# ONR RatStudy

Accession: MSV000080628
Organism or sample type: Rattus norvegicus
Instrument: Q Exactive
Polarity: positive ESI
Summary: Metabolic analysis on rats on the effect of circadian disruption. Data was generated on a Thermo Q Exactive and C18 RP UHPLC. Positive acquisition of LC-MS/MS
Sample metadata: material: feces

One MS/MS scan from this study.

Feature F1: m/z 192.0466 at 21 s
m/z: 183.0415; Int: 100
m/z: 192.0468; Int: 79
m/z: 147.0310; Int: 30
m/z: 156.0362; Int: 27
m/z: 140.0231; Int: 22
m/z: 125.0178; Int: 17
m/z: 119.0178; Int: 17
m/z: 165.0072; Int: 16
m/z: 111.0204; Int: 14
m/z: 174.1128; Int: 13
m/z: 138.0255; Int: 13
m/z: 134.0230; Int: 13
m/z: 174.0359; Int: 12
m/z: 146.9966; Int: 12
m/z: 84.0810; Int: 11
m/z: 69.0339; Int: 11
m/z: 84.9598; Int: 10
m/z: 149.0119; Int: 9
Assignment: Mass differences fit H2O to 174.0359.
